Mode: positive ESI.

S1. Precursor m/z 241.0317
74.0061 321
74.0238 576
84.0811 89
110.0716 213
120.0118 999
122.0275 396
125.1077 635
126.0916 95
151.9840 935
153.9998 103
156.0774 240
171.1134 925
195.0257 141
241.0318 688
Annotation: Assigned ions: 151.9840 C3H6NO2S2+, 120.0118 C3H6NO2S+. Likely Cystine, NC(CSSCC(N)C(=O)O)C(=O)O (C6H12N2O4S2, [M+H]+). Likely class: Carboxylic acids and derivatives. The spectrum may be mixed. Retention 583 s. Collision energy 40.
Ranked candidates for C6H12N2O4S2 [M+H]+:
Cystine, NC(CSSCC(N)C(=O)O)C(=O)O 0.86
something else 0.14

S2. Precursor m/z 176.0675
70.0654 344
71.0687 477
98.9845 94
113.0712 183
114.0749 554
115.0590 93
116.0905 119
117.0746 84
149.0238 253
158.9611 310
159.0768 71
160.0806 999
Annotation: Small ions: 113.0712 C5H9N2O+, 70.0654 C4H8N+. No formula scored well. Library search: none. The spectrum may be mixed. Retention 583 s. Collision energy 40.

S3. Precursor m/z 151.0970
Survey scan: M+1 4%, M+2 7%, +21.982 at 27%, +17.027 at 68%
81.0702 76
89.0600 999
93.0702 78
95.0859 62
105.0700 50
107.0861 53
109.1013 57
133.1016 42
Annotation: Tentatively Triethylene glycol, OCCOCCOCCO or a related isomer (C6H14O4, [M+H]+). Likely class: Organooxygen compounds. Retention 583 s. Collision energy 40.
Ranked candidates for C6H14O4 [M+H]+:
Triethylene glycol, OCCOCCOCCO 0.46
something else 0.54

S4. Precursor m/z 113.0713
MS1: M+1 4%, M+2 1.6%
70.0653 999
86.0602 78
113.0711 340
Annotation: Neutral losses: HNCO to 70.0653. Fragments: 86.0602 C4H8NO+, 70.0653 C4H8N+. Tentative composition C5H9N2O+. Retention 583 s. Collision energy 40.

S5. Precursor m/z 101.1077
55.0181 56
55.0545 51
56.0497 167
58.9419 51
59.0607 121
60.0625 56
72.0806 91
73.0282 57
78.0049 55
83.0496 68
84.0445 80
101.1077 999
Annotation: Neutral losses: C3H6 to 59.0607, C2H7N to 56.0497. Assigned ions: 72.0806 C4H10N+, 59.0607 C2H7N2+, 56.0497 C3H6N+. Ion C5H13N2+, likely [M+H]+ of C5H12N2; structure open. The spectrum may be mixed. Retention 583 s. Collision energy 40.

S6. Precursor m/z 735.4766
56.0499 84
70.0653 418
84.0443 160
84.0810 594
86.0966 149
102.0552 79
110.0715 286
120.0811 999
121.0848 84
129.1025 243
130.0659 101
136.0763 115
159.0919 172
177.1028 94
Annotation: Small ions: 159.0919 C10H11N2+, 129.1025 C6H13N2O+, 120.0811 C8H10N+, 110.0715 C5H8N3+, 86.0966 C5H12N+, 84.0810 C5H10N+, 84.0443 C4H6NO+, 70.0653 C4H8N+. No formula scored well. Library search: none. The spectrum may be mixed. Retention 583 s. Collision energy 40.

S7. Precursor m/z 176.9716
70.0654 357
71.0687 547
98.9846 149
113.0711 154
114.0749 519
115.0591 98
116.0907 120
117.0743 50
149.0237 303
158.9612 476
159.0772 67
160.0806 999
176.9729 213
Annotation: Neutral losses: H2O to 158.9612. No formula scored well. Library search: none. The spectrum may be mixed. Retention 584 s. Collision energy 40.

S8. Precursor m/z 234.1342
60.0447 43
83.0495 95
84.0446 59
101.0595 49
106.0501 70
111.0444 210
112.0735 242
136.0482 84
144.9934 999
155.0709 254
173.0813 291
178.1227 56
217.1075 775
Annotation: Neutral losses: NH3 to 217.1075. Assigned ions: 217.1075 C10H17O5+, 173.0813 C8H13O4+, 155.0709 C8H11O3+, 111.0444 C6H7O2+, 101.0595 C5H9O2+, 83.0495 C5H7O+. Composition C10H20NO5+; not identified further. The spectrum may be mixed. Retention 584 s. Collision energy 40.

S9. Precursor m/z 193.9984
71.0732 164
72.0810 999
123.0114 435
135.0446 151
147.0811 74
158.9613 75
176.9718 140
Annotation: Peaks explained: 176.9718 CH7O6P2+, 158.9613 CH5O5P2+. Ion CH10NO6P2+, likely [M+NH4]+ of CH6O6P2; structure open. Some main peaks are unassigned, so the spectrum may be mixed. The spectrum may be mixed. Retention 584 s. Collision energy 40.

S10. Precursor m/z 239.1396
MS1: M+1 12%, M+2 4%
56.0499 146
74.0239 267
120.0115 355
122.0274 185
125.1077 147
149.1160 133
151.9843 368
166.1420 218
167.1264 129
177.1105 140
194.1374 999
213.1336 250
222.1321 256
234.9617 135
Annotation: Tentative composition C12H19N2O3+. This spectrum alone may not be enough to confirm it. Some main peaks are unassigned, so the spectrum may be mixed. Retention 584 s. Collision energy 40.

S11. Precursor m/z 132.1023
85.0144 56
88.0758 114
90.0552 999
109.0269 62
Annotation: Neutral losses: C3H6 to 90.0552. Fragments: 90.0552 C3H8NO2+, 88.0758 C4H10NO+. Ion C6H14NO2+, likely [M+H]+ of C6H13NO2; structure open. The spectrum may be mixed. Retention 585 s. Collision energy 40.

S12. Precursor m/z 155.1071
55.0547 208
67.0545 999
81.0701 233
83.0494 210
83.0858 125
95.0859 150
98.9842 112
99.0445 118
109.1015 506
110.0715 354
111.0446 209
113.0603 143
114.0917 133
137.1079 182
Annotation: Neutral losses: CH2O2 to 109.1015. Main product ions: 111.0446 C6H7O2+, 109.1015 C8H13+, 83.0494 C5H7O+, 81.0701 C6H9+, 67.0545 C5H7+, 55.0547 C4H7+. Ion C9H15O2+, likely [M+H]+ of C9H14O2; structure open. The spectrum may be mixed. Retention 585 s. Collision energy 40.

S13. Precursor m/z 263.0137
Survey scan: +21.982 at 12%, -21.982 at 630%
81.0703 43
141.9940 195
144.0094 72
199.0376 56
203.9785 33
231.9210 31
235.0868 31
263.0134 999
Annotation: Assigned ions: 203.9785 C6H6NO3S2+, 144.0094 C3H7NNaO2S+, 141.9940 C3H5NNaO2S+, 81.0703 C6H9+. Tentatively Cystine, NC(CSSCC(N)C(=O)O)C(=O)O (C6H12N2O4S2, [M+Na]+). Likely class: Carboxylic acids and derivatives. Retention 585 s. Collision energy 40.
Ranked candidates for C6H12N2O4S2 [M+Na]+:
Cystine, NC(CSSCC(N)C(=O)O)C(=O)O 0.61
something else 0.39

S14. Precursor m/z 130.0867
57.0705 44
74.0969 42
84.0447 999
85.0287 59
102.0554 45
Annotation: Neutral losses: C2H6O to 84.0447. Fragments: 102.0554 C4H8NO2+, 85.0287 C4H5O2+, 84.0447 C4H6NO+, 74.0969 C4H12N+, 57.0705 C4H9+. Ion C6H12NO2+, likely [M+H]+ of C6H11NO2; structure open. Likely class: Carboxylic acids and derivatives. The spectrum may be mixed. Retention 585 s. Collision energy 40.
Ranked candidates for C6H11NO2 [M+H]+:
Pipecolic acid, O=C(O)C1CCCCN1 0.38
something else 0.62

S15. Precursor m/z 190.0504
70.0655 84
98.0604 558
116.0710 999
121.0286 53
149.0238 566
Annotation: Fragment formulas: 149.0238 C8H5O3+, 121.0286 C7H5O2+. Tentative composition C10H8NO3+. The spectrum may be mixed. Retention 585 s. Collision energy 40.

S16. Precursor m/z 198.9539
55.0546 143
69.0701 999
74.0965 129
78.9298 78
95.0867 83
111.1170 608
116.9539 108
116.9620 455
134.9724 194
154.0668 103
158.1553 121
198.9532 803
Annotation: Composition CH6NaO6P2+; not identified further. This scan alone may not settle the call. Some main peaks are unassigned, so the spectrum may be mixed. The spectrum may be mixed. Retention 585 s. Collision energy 40.

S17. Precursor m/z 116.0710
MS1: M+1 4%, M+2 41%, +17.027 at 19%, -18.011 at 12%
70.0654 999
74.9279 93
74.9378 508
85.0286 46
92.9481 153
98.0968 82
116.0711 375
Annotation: Neutral losses: CH2O2 to 70.0654. Peaks explained: 85.0286 C4H5O2+, 70.0654 C4H8N+. [M+H]+ of C5H9NO2; probably Proline, O=C(O)C1CCCN1 or a near isomer. Likely class: Carboxylic acids and derivatives. Retention 585 s. Collision energy 40.
Ranked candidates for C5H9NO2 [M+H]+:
Proline, O=C(O)C1CCCN1 0.47
something else 0.53

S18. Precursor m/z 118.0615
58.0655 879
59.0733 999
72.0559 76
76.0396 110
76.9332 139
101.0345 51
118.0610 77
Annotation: Fragment formulas: 101.0345 C3H5N2O2+, 76.0396 C2H6NO2+. Ion C3H8N3O2+, likely [M+H]+ of C3H7N3O2; structure open. The spectrum may be mixed. Retention 586 s. Collision energy 40.

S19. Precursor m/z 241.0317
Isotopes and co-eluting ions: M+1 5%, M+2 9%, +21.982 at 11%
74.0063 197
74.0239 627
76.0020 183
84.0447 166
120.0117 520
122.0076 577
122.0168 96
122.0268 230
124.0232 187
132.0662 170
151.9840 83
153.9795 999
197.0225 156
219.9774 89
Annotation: Fragments: 122.0268 C3H8NO2S+, 120.0117 C3H6NO2S+, 74.0239 C2H4NO2+. Likely Cystine, NC(CSSCC(N)C(=O)O)C(=O)O (C6H12N2O4S2, [M+H]+). Retention 586 s. Collision energy 40.

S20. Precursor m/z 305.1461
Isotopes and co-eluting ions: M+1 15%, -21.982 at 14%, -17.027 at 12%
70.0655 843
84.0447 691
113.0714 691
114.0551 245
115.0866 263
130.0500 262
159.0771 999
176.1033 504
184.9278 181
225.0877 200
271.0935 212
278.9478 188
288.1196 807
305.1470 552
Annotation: Neutral losses: NH3 to 288.1196, C5H7NO3 to 176.1033. Likely gamma-glutamylcitrulline, NC(=O)NCCCC(NC(=O)CCC(N)C(=O)O)C(=O)O (C11H20N4O6, [M+H]+). Likely class: Carboxylic acids and derivatives. Retention 586 s. Collision energy 40.
Ranked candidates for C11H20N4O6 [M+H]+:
gamma-glutamylcitrulline, NC(=O)NCCCC(NC(=O)CCC(N)C(=O)O)C(=O)O 0.76
something else 0.24

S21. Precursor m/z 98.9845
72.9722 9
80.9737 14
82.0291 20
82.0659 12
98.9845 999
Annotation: Neutral losses: H2O to 80.9737. Composition H4O4P+; not identified further. Possibly formed in the source. Retention 586 s. Collision energy 40.

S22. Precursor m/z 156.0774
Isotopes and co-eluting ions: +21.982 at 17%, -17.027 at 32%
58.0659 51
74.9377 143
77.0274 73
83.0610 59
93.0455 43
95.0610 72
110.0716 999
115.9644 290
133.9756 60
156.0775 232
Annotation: Neutral losses: CH2O2 to 110.0716. Tentatively histidine, NC(Cc1c[nH]cn1)C(=O)O (C6H9N3O2, [M+H]+). This spectrum alone may not be enough to confirm it. Retention 587 s. Collision energy 40.
Ranked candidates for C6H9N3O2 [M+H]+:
histidine, NC(Cc1c[nH]cn1)C(=O)O 0.54
something else 0.46

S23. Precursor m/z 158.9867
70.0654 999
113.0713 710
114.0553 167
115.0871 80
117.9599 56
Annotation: No formula scored well. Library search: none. The spectrum may be mixed. Retention 587 s. Collision energy 40.

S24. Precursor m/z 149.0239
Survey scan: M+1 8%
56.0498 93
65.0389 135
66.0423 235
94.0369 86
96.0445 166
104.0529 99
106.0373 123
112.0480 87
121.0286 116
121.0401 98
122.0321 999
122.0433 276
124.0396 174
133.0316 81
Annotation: Neutral losses: CO to 121.0286. Assigned ions: 121.0286 C7H5O2+, 65.0389 C5H5+. Tentative composition C8H5O3+. Some main peaks are unassigned, so the spectrum may be mixed. Retention 587 s. Collision energy 40.

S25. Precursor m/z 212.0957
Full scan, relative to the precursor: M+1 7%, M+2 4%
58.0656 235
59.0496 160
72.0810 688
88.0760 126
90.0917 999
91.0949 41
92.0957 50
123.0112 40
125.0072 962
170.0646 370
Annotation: Assigned ions: 123.0112 C3H7O3S+, 90.0917 C4H12NO+, 88.0760 C4H10NO+, 72.0810 C4H10N+, 59.0496 C3H7O+, 58.0656 C3H8N+. Ion C7H18NO4S+, likely [M+H]+ of C7H17NO4S; structure open. Likely class: Organic sulfonic acids and derivatives. Retention 588 s. Collision energy 40.
Ranked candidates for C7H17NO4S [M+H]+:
C[N+](C)(CCO)CCCS(=O)(=O)[O-] 0.36
CCN(CCO)CCCS(=O)(=O)O (in silico) 0.04
something else 0.60

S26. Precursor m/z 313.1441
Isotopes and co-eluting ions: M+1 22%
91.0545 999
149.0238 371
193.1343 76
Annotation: Main product ions: 149.0238 C8H5O3+, 91.0545 C7H7+. [M+H]+ of C19H20O4; probably Benzyl butyl phthalate, CCCCOC(=O)c1ccccc1C(=O)OCc1ccccc1 or a near isomer. Likely class: Benzene and substituted derivatives. Retention 588 s. Collision energy 40.
Ranked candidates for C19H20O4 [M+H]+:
Benzyl butyl phthalate, CCCCOC(=O)c1ccccc1C(=O)OCc1ccccc1 0.86
something else 0.14

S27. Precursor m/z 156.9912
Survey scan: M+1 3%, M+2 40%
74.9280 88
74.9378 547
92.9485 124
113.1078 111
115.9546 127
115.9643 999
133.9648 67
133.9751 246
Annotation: Likely inorganic or metal-containing ion. Retention 588 s. Collision energy 40.

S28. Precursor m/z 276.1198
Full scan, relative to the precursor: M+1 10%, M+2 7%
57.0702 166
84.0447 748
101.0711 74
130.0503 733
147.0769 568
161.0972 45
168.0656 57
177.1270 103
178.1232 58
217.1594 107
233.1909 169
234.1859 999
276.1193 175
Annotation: Neutral losses: C5H7NO3 to 147.0769. Assigned ions: 130.0503 C5H8NO3+, 84.0447 C4H6NO+. Composition C10H18N3O6+; not identified further. Likely class: Carboxylic acids and derivatives. Retention 589 s. Collision energy 40.

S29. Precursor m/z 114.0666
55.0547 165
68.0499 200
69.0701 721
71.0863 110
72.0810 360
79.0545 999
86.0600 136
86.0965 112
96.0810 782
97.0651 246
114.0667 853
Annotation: Tentative composition C4H8N3O+. This spectrum alone may not be enough to confirm it. The spectrum may be mixed. Retention 589 s. Collision energy 40.

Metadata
Instrument: Thermo Q Exactive HF-X Orbitrap
Study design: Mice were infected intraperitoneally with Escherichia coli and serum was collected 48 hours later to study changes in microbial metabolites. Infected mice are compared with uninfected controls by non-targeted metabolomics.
Preparation in this study: Serum extracted with 10 volumes ice-cold 80% methanol with 13C6-hippuric acid internal standard; HILIC (SeQuant ZIC-pHILIC) LC-MS on Q Exactive HF-X, full MS with polarity switching; pooled QC with data-dependent MS/MS.
Run details: run type: pooled QC; method: positive ion data-dependent MS/MS; chromatography: HILIC; SeQuant ZIC- pHILIC (150 x 2.1mm,5um); material: Blood (serum)
Project: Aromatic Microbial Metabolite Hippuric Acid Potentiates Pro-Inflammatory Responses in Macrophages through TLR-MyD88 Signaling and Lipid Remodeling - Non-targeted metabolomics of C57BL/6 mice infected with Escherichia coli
